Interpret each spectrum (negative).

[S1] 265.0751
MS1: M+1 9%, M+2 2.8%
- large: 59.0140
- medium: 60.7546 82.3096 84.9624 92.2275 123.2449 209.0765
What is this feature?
Ion formula probably C10H17O6S-. Much of the strong signal is not assigned to this ion. tR 10.1 min. Energy setting: 77.

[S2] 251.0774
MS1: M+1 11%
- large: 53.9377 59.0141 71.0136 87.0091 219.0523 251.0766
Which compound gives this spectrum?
C9H15O8-; most likely C9H16O8 as [M-H]-. No structure assigned. (p = 0.81). tR 10.1 min. Energy setting: 77.
Ranked candidates for C9H16O8 [M-H]-: 0.26 O=C(O)C1OC(C(O)C(O)CO)CC(O)C1O; 0.09 COC1(C(=O)O)CC(O)C(O)C(C(O)CO)O1; 0.07 O=C(O)C1(O)CC(O)CC(C(O)C(O)CO)O1; 0.58 other
Fragment ions: 251.0766 C9H15O8- precursor; 87.0091 C3H3O3-; 71.0136 C3H3O2-; 59.0141 C2H3O2-

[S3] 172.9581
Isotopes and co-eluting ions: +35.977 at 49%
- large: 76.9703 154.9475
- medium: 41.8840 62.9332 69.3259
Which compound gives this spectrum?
Composition C2H5O5S2-; not identified further. This scan alone may not settle the call. (p = 0.96). tR 10.1 min. Energy setting: 77.
Fragment ions: 154.9475 C2H3O4S2- loss of H2O; 76.9703 CHO2S- loss of CH4O3S

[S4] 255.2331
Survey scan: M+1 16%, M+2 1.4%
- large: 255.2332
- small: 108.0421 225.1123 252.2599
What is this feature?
Composition C16H31O2-; not identified further. tR 10.1 min. Energy setting: 77.

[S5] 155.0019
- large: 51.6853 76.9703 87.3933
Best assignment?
Ion formula probably C3H7O5S-. This scan alone may not settle the call. tR 10.1 min. Energy setting: 77.

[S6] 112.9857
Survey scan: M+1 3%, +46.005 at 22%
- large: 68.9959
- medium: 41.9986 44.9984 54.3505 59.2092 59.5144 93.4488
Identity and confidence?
[M-H]- of C2HF3O2; a weak lead is Trifluoroacetic acid, O=C(O)C(F)(F)F or something close to it. Class: Carboxylic acids and derivatives. (p = 0.52). tR 10.2 min. Energy setting: 77.
Ranked candidates for C2HF3O2 [M-H]-: 0.49 Trifluoroacetic acid, O=C(O)C(F)(F)F; 0.51 other
Fragment ions: 68.9959 CF3- loss of CO2

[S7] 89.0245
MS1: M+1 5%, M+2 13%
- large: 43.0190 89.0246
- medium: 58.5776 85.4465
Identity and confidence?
Composition C3H5O3-; not identified further. This scan alone may not settle the call. (p = 0.98). tR 10.2 min. Energy setting: 77.
Fragment ions: 89.0246 C3H5O3- precursor; 43.0190 C2H3O- loss of CH2O2

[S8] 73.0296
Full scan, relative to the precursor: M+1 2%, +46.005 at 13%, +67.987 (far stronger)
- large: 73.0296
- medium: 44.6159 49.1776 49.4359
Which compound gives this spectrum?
Ion formula probably C3H5O2-. This scan alone may not settle the call. tR 10.2 min. Energy setting: 77.

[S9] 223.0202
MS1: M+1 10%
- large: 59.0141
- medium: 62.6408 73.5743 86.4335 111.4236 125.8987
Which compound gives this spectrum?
Likely salt cluster ion: C6H9O6Na2-. This scan alone may not settle the call. (p = 0.95). tR 10.2 min. Energy setting: 77.

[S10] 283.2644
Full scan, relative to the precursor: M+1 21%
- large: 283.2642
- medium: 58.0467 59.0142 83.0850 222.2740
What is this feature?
C18H35O2-; most likely C18H36O2 as [M-H]-. No structure assigned. tR 10.2 min. Energy setting: 77.

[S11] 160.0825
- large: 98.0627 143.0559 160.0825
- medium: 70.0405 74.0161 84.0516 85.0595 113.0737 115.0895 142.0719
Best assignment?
Losses from the precursor: NH3 to 143.0559, H2O to 142.0719. tR 10.2 min. Energy setting: 77.

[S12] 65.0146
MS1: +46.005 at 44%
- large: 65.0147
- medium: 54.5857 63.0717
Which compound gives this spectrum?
Composition C3HN2-; not identified further. This scan alone may not settle the call. tR 10.2 min. Energy setting: 77.

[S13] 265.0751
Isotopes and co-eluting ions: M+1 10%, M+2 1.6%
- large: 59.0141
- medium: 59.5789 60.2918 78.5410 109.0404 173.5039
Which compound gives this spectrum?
Composition C10H17O6S-; not identified further. This scan alone may not settle the call. Much of the strong signal is not assigned to this ion. tR 10.2 min. Energy setting: 77.

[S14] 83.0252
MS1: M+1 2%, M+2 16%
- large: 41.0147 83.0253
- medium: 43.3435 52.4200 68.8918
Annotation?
C3H3N2O-; most likely C3H4N2O as [M-H]-. No structure assigned. This scan alone may not settle the call. (p = 0.73). tR 10.2 min. Energy setting: 77.
Ranked candidates for C3H4N2O [M-H]-: 0.26 1,3-Dihydroimidazol-2-one, O=c1[nH]cc[nH]1; 0.06 Cyanoacetamide, N#CCC(N)=O; 0.68 other

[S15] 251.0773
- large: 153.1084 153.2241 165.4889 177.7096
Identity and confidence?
Composition C9H15O8-; not identified further. This scan alone may not settle the call. Much of the strong signal is not assigned to this ion. The spectrum may be mixed. tR 10.2 min. Energy setting: 77.

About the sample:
Organism: Escherichia coli
Mass spectrometer: Thermo Orbitrap Exploris 240
Time: 0 h
Material: bacterial cell pellet
Dose: 4x MIC
Strain: clinical isolate
Study: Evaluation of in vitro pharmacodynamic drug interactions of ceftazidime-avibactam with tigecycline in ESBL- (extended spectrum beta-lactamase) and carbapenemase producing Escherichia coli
